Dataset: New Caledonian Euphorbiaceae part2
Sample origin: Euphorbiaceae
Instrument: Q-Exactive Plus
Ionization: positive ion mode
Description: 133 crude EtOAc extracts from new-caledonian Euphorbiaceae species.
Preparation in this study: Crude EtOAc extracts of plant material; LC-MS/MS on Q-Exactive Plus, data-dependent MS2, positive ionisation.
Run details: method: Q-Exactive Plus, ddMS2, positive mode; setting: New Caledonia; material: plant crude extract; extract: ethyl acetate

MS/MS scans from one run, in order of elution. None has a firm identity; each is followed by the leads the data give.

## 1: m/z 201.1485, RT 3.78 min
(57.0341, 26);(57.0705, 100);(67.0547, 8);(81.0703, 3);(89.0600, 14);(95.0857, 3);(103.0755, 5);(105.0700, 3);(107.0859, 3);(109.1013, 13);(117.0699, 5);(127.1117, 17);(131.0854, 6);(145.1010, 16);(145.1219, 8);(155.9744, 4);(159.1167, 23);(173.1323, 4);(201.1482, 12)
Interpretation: Low-mass fragments fit 127.1117 C8H15O+, 109.1013 C8H13+, 89.0600 C4H9O2+, 67.0547 C5H7+. No confident formula. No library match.

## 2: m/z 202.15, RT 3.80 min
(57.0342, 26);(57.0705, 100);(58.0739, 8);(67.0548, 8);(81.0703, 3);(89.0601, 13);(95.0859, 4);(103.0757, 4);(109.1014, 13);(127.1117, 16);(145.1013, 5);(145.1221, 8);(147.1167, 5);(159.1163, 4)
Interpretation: No confident formula. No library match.

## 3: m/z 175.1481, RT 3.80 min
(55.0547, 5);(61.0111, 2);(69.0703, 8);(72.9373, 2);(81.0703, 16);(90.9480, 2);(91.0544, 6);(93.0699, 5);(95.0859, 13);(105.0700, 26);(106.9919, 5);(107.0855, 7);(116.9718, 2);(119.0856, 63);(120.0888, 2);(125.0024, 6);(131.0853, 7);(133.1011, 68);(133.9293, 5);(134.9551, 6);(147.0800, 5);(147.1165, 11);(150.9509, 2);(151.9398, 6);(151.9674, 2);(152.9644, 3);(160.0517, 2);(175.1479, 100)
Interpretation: Low-mass fragments fit 133.1011 C10H13+, 131.0853 C10H11+, 119.0856 C9H11+, 107.0855 C8H11+, 105.0700 C8H9+, 95.0859 C7H11+, 93.0699 C7H9+, 91.0544 C7H7+, 81.0703 C6H9+, 69.0703 C5H9+, 55.0547 C4H7+. No confident formula. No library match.

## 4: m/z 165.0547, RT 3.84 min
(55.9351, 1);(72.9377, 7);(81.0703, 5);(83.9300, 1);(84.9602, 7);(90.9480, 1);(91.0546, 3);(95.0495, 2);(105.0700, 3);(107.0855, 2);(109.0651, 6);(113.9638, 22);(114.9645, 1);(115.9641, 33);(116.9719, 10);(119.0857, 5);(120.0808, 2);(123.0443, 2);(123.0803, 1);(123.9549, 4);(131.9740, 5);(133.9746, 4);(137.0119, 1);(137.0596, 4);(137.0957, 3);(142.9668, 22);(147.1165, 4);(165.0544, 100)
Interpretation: Low-mass fragments fit 109.0651 C7H9O+, 105.0700 C8H9+, 91.0546 C7H7+. No confident formula. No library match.

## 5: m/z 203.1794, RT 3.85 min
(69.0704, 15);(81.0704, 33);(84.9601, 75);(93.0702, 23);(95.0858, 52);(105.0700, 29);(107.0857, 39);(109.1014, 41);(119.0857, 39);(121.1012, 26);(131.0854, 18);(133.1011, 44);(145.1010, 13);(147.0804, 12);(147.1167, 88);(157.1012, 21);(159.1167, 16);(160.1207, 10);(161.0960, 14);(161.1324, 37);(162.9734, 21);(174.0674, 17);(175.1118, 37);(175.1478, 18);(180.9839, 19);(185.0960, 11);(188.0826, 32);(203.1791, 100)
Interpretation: Low-mass fragments fit 161.1324 C12H17+, 159.1167 C12H15+, 147.1167 C11H15+, 145.1010 C11H13+, 133.1011 C10H13+, 131.0854 C10H11+, 121.1012 C9H13+, 119.0857 C9H11+, 109.1014 C8H13+, 107.0857 C8H11+, 105.0700 C8H9+, 95.0858 C7H11+, 93.0702 C7H9+, 81.0704 C6H9+, 69.0704 C5H9+. No confident formula. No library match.

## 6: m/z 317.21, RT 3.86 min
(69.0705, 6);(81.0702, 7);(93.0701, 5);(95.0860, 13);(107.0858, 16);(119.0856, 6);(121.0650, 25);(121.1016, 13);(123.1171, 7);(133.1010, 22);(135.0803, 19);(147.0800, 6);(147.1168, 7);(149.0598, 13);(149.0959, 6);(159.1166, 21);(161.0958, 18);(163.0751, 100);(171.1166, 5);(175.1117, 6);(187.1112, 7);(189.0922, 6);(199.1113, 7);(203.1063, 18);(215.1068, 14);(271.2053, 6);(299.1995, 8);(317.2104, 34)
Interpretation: Low-mass fragments fit 171.1166 C13H15+, 161.0958 C11H13O+, 159.1166 C12H15+, 149.0959 C10H13O+, 147.1168 C11H15+, 135.0803 C9H11O+, 133.1010 C10H13+, 123.1171 C9H15+, 121.1016 C9H13+, 121.0650 C8H9O+, 119.0856 C9H11+, 107.0858 C8H11+, 95.0860 C7H11+, 93.0701 C7H9+, 81.0702 C6H9+, 69.0705 C5H9+. No confident formula. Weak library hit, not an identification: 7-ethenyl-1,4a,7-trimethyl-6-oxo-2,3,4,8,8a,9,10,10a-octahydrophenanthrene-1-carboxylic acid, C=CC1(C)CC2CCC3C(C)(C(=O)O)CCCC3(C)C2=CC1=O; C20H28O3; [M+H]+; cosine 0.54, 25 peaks.

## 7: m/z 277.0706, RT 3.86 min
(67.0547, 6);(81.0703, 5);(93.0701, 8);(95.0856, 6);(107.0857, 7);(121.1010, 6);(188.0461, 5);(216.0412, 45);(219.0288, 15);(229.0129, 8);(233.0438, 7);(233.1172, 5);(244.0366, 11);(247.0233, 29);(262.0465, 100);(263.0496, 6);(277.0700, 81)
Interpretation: Low-mass fragments fit 107.0857 C8H11+, 93.0701 C7H9+, 67.0547 C5H7+. No confident formula. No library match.

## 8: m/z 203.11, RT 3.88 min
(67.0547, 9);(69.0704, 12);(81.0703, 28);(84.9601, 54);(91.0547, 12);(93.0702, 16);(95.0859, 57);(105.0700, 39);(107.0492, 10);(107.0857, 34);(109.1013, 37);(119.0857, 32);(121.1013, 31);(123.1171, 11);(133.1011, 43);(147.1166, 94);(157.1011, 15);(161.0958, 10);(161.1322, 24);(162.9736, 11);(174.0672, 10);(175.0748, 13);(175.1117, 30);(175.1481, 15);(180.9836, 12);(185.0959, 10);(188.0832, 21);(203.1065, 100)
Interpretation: Low-mass fragments fit 123.1171 C9H15+, 109.1013 C8H13+, 95.0859 C7H11+, 81.0703 C6H9+, 69.0704 C5H9+, 67.0547 C5H7+. No confident formula. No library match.

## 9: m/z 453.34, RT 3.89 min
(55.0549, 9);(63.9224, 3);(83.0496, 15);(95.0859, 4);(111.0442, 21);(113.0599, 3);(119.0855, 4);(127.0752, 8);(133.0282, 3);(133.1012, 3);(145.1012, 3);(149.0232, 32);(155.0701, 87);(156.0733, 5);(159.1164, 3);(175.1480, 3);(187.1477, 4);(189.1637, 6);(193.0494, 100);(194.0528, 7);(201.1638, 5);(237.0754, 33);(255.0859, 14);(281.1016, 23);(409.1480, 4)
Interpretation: Low-mass fragments fit 155.0701 C8H11O3+, 149.0232 C8H5O3+, 127.0752 C7H11O2+, 111.0442 C6H7O2+, 83.0496 C5H7O+. Commonly read as 149.0232 (phthalate), though other structures fit. No confident formula. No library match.

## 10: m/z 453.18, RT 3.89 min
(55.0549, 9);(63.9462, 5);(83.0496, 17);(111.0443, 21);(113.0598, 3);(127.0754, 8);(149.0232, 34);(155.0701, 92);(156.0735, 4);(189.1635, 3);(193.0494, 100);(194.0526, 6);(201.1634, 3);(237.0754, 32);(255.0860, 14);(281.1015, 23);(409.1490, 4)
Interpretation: Low-mass fragments fit 155.0701 C8H11O3+, 149.0232 C8H5O3+, 127.0754 C7H11O2+, 111.0443 C6H7O2+, 83.0496 C5H7O+. Commonly read as 149.0232 (phthalate), though other structures fit. No confident formula. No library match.

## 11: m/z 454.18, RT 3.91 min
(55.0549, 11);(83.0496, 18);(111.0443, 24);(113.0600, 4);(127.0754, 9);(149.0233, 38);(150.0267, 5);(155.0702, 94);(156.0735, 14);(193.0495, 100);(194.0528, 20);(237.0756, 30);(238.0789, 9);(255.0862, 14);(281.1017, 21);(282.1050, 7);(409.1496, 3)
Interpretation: Ion formula probably C22H29O10+. What was isolated is the M+1 isotope of that ion.

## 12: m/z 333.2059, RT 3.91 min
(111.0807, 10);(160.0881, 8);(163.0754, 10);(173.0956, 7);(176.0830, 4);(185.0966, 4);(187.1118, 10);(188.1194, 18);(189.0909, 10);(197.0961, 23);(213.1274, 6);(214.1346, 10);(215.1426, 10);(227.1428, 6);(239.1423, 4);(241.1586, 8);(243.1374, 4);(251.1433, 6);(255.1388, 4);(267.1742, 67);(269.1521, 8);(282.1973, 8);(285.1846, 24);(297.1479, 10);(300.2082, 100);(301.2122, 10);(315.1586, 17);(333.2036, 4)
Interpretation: Low-mass fragments fit 111.0807 C7H11O+. No confident formula. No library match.

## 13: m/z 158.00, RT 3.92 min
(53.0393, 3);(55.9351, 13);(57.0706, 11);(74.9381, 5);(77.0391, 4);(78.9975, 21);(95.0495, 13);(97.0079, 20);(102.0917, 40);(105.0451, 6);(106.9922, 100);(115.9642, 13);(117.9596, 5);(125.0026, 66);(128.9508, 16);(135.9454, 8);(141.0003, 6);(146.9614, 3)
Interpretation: Likely inorganic or metal-containing ion. This scan alone may not settle the call.

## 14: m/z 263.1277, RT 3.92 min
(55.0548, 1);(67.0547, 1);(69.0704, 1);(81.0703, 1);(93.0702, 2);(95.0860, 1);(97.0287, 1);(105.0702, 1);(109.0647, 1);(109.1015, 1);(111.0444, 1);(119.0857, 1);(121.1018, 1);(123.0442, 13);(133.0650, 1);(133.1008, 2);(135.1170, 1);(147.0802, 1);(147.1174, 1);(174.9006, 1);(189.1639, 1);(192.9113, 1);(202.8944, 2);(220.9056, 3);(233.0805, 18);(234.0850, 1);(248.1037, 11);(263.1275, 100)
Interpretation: Low-mass fragments fit 147.0802 C10H11O+, 133.1008 C10H13+, 123.0442 C7H7O2+, 121.1018 C9H13+, 109.0647 C7H9O+, 95.0860 C7H11+, 93.0702 C7H9+, 81.0703 C6H9+, 69.0704 C5H9+. No confident formula. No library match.

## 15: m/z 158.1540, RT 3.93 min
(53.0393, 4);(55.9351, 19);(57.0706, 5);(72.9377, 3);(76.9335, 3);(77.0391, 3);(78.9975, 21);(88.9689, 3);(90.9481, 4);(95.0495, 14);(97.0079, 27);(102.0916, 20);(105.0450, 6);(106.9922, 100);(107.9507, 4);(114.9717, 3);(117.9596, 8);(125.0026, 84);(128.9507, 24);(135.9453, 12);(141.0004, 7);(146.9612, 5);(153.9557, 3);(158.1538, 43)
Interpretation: Low-mass fragments fit 102.0916 C5H12NO+. No confident formula. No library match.

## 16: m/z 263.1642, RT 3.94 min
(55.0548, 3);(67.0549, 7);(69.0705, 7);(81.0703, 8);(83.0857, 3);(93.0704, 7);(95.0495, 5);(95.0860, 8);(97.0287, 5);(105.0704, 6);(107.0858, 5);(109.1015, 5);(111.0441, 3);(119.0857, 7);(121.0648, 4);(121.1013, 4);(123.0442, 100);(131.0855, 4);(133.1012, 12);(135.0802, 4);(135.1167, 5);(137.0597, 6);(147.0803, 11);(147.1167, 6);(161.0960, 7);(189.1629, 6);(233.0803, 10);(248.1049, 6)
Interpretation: Low-mass fragments fit 161.0960 C11H13O+, 147.1167 C11H15+, 147.0803 C10H11O+, 133.1012 C10H13+, 123.0442 C7H7O2+, 119.0857 C9H11+, 109.1015 C8H13+, 107.0858 C8H11+, 105.0704 C8H9+, 95.0860 C7H11+, 93.0704 C7H9+, 81.0703 C6H9+, 69.0705 C5H9+. No confident formula. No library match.

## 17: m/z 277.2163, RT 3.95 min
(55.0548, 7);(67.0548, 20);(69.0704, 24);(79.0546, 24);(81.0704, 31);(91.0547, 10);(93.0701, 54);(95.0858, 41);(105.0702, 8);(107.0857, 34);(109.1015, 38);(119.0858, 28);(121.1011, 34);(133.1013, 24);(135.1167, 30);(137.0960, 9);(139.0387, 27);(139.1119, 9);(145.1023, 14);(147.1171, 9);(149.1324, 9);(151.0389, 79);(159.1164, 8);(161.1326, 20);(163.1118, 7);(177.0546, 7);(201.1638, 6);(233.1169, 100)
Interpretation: Low-mass fragments fit 163.1118 C11H15O+, 161.1326 C12H17+, 149.1324 C11H17+, 147.1171 C11H15+, 139.1119 C9H15O+, 137.0960 C9H13O+, 135.1167 C10H15+, 133.1013 C10H13+, 121.1011 C9H13+, 119.0858 C9H11+, 109.1015 C8H13+, 107.0857 C8H11+, 105.0702 C8H9+, 95.0858 C7H11+, 93.0701 C7H9+, 91.0547 C7H7+, 81.0704 C6H9+, 79.0546 C6H7+, 69.0704 C5H9+, 55.0548 C4H7+. No confident formula. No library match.

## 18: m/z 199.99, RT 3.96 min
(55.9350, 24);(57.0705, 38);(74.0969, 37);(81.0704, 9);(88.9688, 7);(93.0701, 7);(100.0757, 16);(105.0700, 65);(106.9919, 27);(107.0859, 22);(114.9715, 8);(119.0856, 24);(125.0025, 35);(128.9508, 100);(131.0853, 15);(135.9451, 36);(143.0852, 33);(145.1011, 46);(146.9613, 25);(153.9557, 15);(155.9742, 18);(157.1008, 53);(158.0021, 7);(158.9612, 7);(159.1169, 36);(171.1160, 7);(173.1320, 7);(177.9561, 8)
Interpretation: Likely iron adduct ion: FeC4H13O3Cl+. This scan alone may not settle the call.

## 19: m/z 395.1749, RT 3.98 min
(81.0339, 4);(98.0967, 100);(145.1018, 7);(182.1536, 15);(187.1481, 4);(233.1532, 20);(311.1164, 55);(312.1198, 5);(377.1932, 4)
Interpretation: Low-mass fragments fit 145.1018 C11H13+, 98.0967 C6H12N+. No confident formula. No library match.
